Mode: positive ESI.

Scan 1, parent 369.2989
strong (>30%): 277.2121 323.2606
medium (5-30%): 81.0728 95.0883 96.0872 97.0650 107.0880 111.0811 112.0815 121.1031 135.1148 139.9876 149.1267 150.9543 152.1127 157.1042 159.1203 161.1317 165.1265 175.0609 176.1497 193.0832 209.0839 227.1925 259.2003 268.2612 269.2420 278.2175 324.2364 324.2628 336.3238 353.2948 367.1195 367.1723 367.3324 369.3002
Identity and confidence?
Tentative composition C22H41O4+. This scan alone may not settle the call. Much of the strong signal is not assigned to this ion. RT = 11.1 min

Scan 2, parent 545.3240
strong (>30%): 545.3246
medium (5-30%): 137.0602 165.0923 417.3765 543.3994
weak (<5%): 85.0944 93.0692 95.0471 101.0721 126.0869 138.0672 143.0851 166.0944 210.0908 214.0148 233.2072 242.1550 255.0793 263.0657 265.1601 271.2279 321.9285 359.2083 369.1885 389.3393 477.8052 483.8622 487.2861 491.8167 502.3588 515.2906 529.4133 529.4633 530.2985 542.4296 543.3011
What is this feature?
Small ions: 143.0851 C11H11+, 137.0602 C8H9O2+, 93.0692 C7H9+. RT = 11.1 min

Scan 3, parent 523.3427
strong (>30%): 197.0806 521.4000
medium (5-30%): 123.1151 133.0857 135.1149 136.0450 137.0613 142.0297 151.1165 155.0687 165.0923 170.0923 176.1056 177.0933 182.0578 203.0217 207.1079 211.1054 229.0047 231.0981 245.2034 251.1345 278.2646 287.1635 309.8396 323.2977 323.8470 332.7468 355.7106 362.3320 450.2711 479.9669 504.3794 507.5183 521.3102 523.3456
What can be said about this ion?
Small ions: 170.0923 C7H12N3O2+, 133.0857 C6H13O3+. RT = 11.1 min

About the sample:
Organism: Mus musculus
Acquired on: maXis
Dataset: CalTech murine model autism study
Keywords: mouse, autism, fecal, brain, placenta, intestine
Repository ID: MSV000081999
